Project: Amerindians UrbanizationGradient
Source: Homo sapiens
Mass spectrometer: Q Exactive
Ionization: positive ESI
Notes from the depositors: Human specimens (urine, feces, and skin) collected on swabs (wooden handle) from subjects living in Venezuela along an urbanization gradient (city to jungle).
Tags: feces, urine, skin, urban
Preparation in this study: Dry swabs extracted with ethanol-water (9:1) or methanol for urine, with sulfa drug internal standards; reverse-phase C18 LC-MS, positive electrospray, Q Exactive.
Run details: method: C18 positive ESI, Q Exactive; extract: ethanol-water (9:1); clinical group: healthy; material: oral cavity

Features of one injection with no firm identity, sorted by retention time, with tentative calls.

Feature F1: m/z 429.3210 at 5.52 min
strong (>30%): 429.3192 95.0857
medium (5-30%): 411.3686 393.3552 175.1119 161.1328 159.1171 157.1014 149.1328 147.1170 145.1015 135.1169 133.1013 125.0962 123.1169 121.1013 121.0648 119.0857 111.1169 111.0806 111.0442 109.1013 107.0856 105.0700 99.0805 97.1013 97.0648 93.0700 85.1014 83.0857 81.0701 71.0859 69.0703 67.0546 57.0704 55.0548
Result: Ion formula probably C22H46NaO6+. This ion alone may not settle the call.
Peak assignments: 429.3192 precursor | 175.1119 C12H15O+ | 161.1328 C12H17+ | 159.1171 C12H15+ | 157.1014 C12H13+ | 149.1328 C11H17+ | 147.1170 C11H15+ | 145.1015 C11H13+ | 135.1169 C10H15+ | 123.1169 C9H15+ | 121.0648 C8H9O+ | 119.0857 C9H11+ | 111.1169 C8H15+ | 111.0806 C7H11O+ | 111.0442 C6H7O2+ | 109.1013 C8H13+ | 107.0856 C8H11+ | 105.0700 C8H9+ | 99.0805 C6H11O+ | 97.1013 C7H13+ | 97.0648 C6H9O+ | 95.0857 C7H11+ | 93.0700 C7H9+ | 85.1014 C6H13+ | 83.0857 C6H11+ | 81.0701 C6H9+ | 71.0859 C5H11+ | 69.0703 C5H9+ | 67.0546 C5H7+ | 57.0704 C4H9+ | 55.0548 C4H7+

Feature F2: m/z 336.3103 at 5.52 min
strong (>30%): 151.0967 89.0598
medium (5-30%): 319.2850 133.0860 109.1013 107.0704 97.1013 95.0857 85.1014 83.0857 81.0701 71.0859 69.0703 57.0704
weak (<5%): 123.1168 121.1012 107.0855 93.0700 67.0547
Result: [M+NH4]+ of C18H38O4; probably Triethylene Glycol Monododecyl Ether, CCCCCCCCCCCCOCCOCCOCCO or a near isomer.
Peak assignments: 319.2850 C18H39O4+ (loss of NH3) | 151.0967 C6H15O4+ (loss of C12H27N) | 123.1168 C9H15+ | 109.1013 C8H13+ | 107.0855 C8H11+ | 107.0704 C4H11O3+ | 97.1013 C7H13+ | 95.0857 C7H11+ | 93.0700 C7H9+ | 85.1014 C6H13+ | 83.0857 C6H11+ | 81.0701 C6H9+ | 71.0859 C5H11+ | 69.0703 C5H9+ | 67.0547 C5H7+ | 57.0704 C4H9+
Chance of each structure for C18H38O4 [M+NH4]+: 0.77 Triethylene Glycol Monododecyl Ether, CCCCCCCCCCCCOCCOCCOCCO | 0.03 2-[2-[2-(10-methylundecoxy)ethoxy]ethoxy]ethanol, CC(C)CCCCCCCCCOCCOCCOCCO | 0.20 none of these

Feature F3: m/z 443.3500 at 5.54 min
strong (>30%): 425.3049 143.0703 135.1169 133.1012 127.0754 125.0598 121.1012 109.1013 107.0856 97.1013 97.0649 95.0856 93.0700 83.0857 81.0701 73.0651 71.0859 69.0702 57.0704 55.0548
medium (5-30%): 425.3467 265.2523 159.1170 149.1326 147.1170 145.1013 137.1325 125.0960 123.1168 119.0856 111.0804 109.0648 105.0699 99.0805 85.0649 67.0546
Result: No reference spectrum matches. Tentative formulas, best first: C29H47O3+ 0.43. Low-mass fragments fit 159.1170 C12H15+, 149.1326 C11H17+, 147.1170 C11H15+, 145.1013 C11H13+, 137.1325 C10H17+, 135.1169 C10H15+, 123.1168 C9H15+, 119.0856 C9H11+, 109.1013 C8H13+, 107.0856 C8H11+, 105.0699 C8H9+, 97.1013 C7H13+, 95.0856 C7H11+, 93.0700 C7H9+, 83.0857 C6H11+, 81.0701 C6H9+, 73.0651 C4H9O+, 71.0859 C5H11+, 69.0702 C5H9+, 67.0546 C5H7+, 57.0704 C4H9+, 55.0548 C4H7+.

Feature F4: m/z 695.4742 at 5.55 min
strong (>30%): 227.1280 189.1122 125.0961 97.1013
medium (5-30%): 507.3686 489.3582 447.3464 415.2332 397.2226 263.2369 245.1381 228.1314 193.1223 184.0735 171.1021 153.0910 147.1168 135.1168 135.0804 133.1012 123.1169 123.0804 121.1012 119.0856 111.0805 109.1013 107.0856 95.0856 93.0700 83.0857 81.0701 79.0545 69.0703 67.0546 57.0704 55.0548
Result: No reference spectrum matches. Tentative formulas, best first: C39H67O10+ 0.47. Low-mass fragments fit 171.1021 C9H15O3+, 147.1168 C11H15+, 135.1168 C10H15+, 123.1169 C9H15+, 119.0856 C9H11+, 109.1013 C8H13+, 107.0856 C8H11+, 97.1013 C7H13+, 95.0856 C7H11+, 93.0700 C7H9+, 83.0857 C6H11+, 81.0701 C6H9+, 79.0545 C6H7+, 69.0703 C5H9+, 67.0546 C5H7+, 57.0704 C4H9+, 55.0548 C4H7+.

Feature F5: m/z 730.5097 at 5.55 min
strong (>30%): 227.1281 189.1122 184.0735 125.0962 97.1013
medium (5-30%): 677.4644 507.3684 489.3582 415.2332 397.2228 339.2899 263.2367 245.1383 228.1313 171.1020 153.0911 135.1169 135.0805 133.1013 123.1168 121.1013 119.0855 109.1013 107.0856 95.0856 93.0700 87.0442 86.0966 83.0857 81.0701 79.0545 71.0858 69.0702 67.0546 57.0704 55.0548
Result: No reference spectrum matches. No confident formula. Low-mass fragments fit 171.1020 C9H15O3+, 135.1169 C10H15+, 123.1168 C9H15+, 119.0855 C9H11+, 109.1013 C8H13+, 107.0856 C8H11+, 97.1013 C7H13+, 95.0856 C7H11+, 93.0700 C7H9+, 87.0442 C4H7O2+, 86.0966 C5H12N+, 83.0857 C6H11+, 81.0701 C6H9+, 79.0545 C6H7+, 71.0858 C5H11+, 69.0702 C5H9+, 67.0546 C5H7+, 57.0704 C4H9+, 55.0548 C4H7+.

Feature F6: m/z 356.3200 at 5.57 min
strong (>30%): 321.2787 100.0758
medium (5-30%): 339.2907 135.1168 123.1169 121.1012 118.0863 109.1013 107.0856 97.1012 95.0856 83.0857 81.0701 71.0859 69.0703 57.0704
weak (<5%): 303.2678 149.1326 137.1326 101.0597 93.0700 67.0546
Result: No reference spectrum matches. No confident formula. Low-mass fragments fit 135.1168 C10H15+, 123.1169 C9H15+, 118.0863 C5H12NO2+, 109.1013 C8H13+, 107.0856 C8H11+, 97.1012 C7H13+, 95.0856 C7H11+, 83.0857 C6H11+, 81.0701 C6H9+, 71.0859 C5H11+, 69.0703 C5H9+, 57.0704 C4H9+.

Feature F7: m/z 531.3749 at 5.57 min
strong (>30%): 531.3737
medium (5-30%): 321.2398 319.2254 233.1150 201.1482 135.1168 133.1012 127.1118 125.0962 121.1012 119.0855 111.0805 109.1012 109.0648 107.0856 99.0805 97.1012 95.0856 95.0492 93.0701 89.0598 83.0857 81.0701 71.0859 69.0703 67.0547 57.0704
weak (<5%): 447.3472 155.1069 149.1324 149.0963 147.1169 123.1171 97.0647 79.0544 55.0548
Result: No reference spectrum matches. Tentative formulas, best first: C26H51N4O7+ 0.12. Low-mass fragments fit 149.1324 C11H17+, 147.1169 C11H15+, 135.1168 C10H15+, 123.1171 C9H15+, 119.0855 C9H11+, 109.1012 C8H13+, 107.0856 C8H11+, 97.1012 C7H13+, 95.0856 C7H11+, 93.0701 C7H9+, 89.0598 C4H9O2+, 83.0857 C6H11+, 81.0701 C6H9+, 79.0544 C6H7+, 71.0859 C5H11+, 69.0703 C5H9+, 67.0547 C5H7+, 57.0704 C4H9+, 55.0548 C4H7+.

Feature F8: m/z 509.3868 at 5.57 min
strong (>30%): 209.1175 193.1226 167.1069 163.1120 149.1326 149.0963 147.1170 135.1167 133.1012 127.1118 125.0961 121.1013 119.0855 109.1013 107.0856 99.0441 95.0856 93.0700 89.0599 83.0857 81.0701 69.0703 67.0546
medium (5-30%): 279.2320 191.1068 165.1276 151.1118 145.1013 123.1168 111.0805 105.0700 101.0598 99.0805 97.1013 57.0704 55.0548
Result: Likely formula C30H52O6 ([M+H]+, ion C30H53O6+). This scan alone may not settle the call.
Peak assignments: 279.2320 C18H31O2+ | 209.1175 C12H17O3+ | 193.1226 C12H17O2+ | 191.1068 C12H15O2+ | 167.1069 C10H15O2+ | 165.1276 C11H17O+ | 163.1120 C11H15O+ | 151.1118 C10H15O+ | 149.1326 C11H17+ | 147.1170 C11H15+ | 145.1013 C11H13+ | 135.1167 C10H15+ | 127.1118 C8H15O+ | 123.1168 C9H15+ | 119.0855 C9H11+ | 111.0805 C7H11O+ | 109.1013 C8H13+ | 107.0856 C8H11+ | 105.0700 C8H9+ | 101.0598 C5H9O2+ | 99.0805 C6H11O+ | 99.0441 C5H7O2+ | 97.1013 C7H13+ | 95.0856 C7H11+ | 93.0700 C7H9+ | 83.0857 C6H11+ | 81.0701 C6H9+ | 69.0703 C5H9+ | 67.0546 C5H7+ | 57.0704 C4H9+ | 55.0548 C4H7+

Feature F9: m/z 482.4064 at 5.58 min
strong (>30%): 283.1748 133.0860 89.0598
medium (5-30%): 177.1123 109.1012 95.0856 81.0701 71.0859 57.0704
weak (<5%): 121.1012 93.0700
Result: Likely formula C25H52O7 ([M+NH4]+, ion C25H56NO7+). This scan alone may not settle the call.
Peak assignments: 283.1748 C12H27O7+ (loss of C13H29N) | 109.1012 C8H13+ | 95.0856 C7H11+ | 93.0700 C7H9+ | 81.0701 C6H9+ | 71.0859 C5H11+ | 57.0704 C4H9+
Chance of each structure for C25H52O7 [M+NH4]+: 0.22 CCCCCCCCCCCCCOCCOCCOCCOCCOCCOCCO | 0.06 CCCCCCCCCCCC(C)OCCOCCOCCOCCOCCOCCO (in silico) | 0.72 none of these

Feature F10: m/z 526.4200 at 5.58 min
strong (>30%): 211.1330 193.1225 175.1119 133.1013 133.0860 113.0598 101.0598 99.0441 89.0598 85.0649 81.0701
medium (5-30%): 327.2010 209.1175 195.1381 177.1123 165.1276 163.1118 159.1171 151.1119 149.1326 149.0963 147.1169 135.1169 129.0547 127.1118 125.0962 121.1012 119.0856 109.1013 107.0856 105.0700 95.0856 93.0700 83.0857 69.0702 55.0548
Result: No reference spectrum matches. No confident formula. Low-mass fragments fit 159.1171 C12H15+, 149.1326 C11H17+, 147.1169 C11H15+, 135.1169 C10H15+, 119.0856 C9H11+, 109.1013 C8H13+, 107.0856 C8H11+, 105.0700 C8H9+, 95.0856 C7H11+, 93.0700 C7H9+, 89.0598 C4H9O2+, 83.0857 C6H11+, 81.0701 C6H9+, 69.0702 C5H9+, 55.0548 C4H7+.

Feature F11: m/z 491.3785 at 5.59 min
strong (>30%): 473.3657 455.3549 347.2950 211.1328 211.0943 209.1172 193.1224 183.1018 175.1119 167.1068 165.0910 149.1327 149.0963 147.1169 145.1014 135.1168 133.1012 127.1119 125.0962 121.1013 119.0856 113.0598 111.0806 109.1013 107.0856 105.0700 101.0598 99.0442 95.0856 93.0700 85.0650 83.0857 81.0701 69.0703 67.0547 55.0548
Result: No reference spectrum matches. No confident formula. Low-mass fragments fit 149.1327 C11H17+, 147.1169 C11H15+, 145.1014 C11H13+, 135.1168 C10H15+, 119.0856 C9H11+, 109.1013 C8H13+, 107.0856 C8H11+, 105.0700 C8H9+, 95.0856 C7H11+, 93.0700 C7H9+, 83.0857 C6H11+, 81.0701 C6H9+, 69.0703 C5H9+, 67.0547 C5H7+, 55.0548 C4H7+.

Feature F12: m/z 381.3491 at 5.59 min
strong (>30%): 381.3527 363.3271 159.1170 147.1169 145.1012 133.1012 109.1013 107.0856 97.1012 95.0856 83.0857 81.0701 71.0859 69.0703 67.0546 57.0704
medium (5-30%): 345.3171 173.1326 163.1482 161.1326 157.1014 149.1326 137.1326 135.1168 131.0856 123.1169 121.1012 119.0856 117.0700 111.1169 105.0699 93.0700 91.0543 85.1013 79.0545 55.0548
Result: Likely formula C28H48O2 ([M+H-2H2O]+, ion C28H45+).
Peak assignments: 381.3527 precursor | 173.1326 C13H17+ | 163.1482 C12H19+ | 161.1326 C12H17+ | 159.1170 C12H15+ | 157.1014 C12H13+ | 149.1326 C11H17+ | 147.1169 C11H15+ | 145.1012 C11H13+ | 137.1326 C10H17+ | 135.1168 C10H15+ | 131.0856 C10H11+ | 123.1169 C9H15+ | 119.0856 C9H11+ | 117.0700 C9H9+ | 111.1169 C8H15+ | 109.1013 C8H13+ | 107.0856 C8H11+ | 105.0699 C8H9+ | 97.1012 C7H13+ | 95.0856 C7H11+ | 93.0700 C7H9+ | 91.0543 C7H7+ | 85.1013 C6H13+ | 83.0857 C6H11+ | 81.0701 C6H9+ | 79.0545 C6H7+ | 71.0859 C5H11+ | 69.0703 C5H9+ | 67.0546 C5H7+ | 57.0704 C4H9+ | 55.0548 C4H7+

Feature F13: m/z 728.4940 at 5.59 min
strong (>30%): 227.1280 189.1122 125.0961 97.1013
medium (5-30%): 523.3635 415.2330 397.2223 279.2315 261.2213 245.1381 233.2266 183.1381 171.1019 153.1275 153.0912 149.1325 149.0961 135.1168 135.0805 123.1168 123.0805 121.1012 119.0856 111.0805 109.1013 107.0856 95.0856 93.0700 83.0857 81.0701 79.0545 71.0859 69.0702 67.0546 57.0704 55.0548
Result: Ion formula probably C39H70NO11+.
Peak assignments: 523.3635 C30H51O7+ | 415.2330 C21H35O8+ | 397.2223 C21H33O7+ | 279.2315 C18H31O2+ | 261.2213 C18H29O+ | 245.1381 C12H21O5+ | 233.2266 C17H29+ | 227.1280 C12H19O4+ | 189.1122 C9H17O4+ | 183.1381 C11H19O2+ | 171.1019 C9H15O3+ | 153.1275 C10H17O+ | 149.1325 C11H17+ | 135.1168 C10H15+ | 123.1168 C9H15+ | 119.0856 C9H11+ | 111.0805 C7H11O+ | 109.1013 C8H13+ | 107.0856 C8H11+ | 97.1013 C7H13+ | 95.0856 C7H11+ | 93.0700 C7H9+ | 83.0857 C6H11+ | 81.0701 C6H9+ | 79.0545 C6H7+ | 71.0859 C5H11+ | 69.0702 C5H9+ | 67.0546 C5H7+ | 57.0704 C4H9+ | 55.0548 C4H7+

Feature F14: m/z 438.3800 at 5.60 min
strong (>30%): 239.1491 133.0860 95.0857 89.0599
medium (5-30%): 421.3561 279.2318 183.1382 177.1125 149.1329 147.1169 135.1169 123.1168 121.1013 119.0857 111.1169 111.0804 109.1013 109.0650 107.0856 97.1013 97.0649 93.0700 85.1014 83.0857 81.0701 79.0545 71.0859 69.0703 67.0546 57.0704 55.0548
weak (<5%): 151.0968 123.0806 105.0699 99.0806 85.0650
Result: Likely formula C23H48O6 ([M+NH4]+, ion C23H52NO6+). This scan alone may not settle the call.
Peak assignments: 239.1491 C10H23O6+ (loss of C13H29N) | 183.1382 C11H19O2+ | 151.0968 C6H15O4+ | 149.1329 C11H17+ | 147.1169 C11H15+ | 135.1169 C10H15+ | 123.1168 C9H15+ | 119.0857 C9H11+ | 111.1169 C8H15+ | 111.0804 C7H11O+ | 109.1013 C8H13+ | 109.0650 C7H9O+ | 107.0856 C8H11+ | 105.0699 C8H9+ | 99.0806 C6H11O+ | 97.1013 C7H13+ | 97.0649 C6H9O+ | 95.0857 C7H11+ | 93.0700 C7H9+ | 85.1014 C6H13+ | 85.0650 C5H9O+ | 83.0857 C6H11+ | 81.0701 C6H9+ | 79.0545 C6H7+ | 71.0859 C5H11+ | 69.0703 C5H9+ | 67.0546 C5H7+ | 57.0704 C4H9+ | 55.0548 C4H7+
Chance of each structure for C23H48O6 [M+NH4]+: 0.18 2-[2-[2-[2-(2-tridecoxyethoxy)ethoxy]ethoxy]ethoxy]ethanol, CCCCCCCCCCCCCOCCOCCOCCOCCOCCO | 0.82 none of these

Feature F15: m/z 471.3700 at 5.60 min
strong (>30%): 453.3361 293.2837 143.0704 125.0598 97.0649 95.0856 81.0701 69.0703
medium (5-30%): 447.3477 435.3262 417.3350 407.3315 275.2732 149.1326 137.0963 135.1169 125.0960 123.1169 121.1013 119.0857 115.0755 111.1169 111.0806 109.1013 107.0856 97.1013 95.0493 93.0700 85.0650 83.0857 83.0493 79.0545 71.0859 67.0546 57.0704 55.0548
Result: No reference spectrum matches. Tentative formulas, best first: C27H51O6+ 0.12. Low-mass fragments fit 149.1326 C11H17+, 135.1169 C10H15+, 123.1169 C9H15+, 119.0857 C9H11+, 111.1169 C8H15+, 109.1013 C8H13+, 107.0856 C8H11+, 97.1013 C7H13+, 95.0856 C7H11+, 93.0700 C7H9+, 85.0650 C5H9O+, 83.0857 C6H11+, 81.0701 C6H9+, 79.0545 C6H7+, 71.0859 C5H11+, 69.0703 C5H9+, 67.0546 C5H7+, 57.0704 C4H9+, 55.0548 C4H7+.

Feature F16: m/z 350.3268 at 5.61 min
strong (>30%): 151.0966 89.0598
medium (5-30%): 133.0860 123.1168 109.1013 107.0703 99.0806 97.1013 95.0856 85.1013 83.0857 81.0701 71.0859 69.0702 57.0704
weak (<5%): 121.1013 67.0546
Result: Tentatively 2-[2-(2-tridecoxyethoxy)ethoxy]ethanol, CCCCCCCCCCCCCOCCOCCOCCO or a related isomer (C19H40O4, [M+NH4]+).
Peak assignments: 151.0966 C6H15O4+ (loss of C13H29N) | 123.1168 C9H15+ | 109.1013 C8H13+ | 107.0703 C4H11O3+ | 99.0806 C6H11O+ | 97.1013 C7H13+ | 95.0856 C7H11+ | 85.1013 C6H13+ | 83.0857 C6H11+ | 81.0701 C6H9+ | 71.0859 C5H11+ | 69.0702 C5H9+ | 67.0546 C5H7+ | 57.0704 C4H9+
Chance of each structure for C19H40O4 [M+NH4]+: 0.55 2-[2-(2-tridecoxyethoxy)ethoxy]ethanol, CCCCCCCCCCCCCOCCOCCOCCO | 0.07 2-[2-[2-(11-methyldodecoxy)ethoxy]ethoxy]ethanol, CC(C)CCCCCCCCCCOCCOCCOCCO | 0.38 none of these
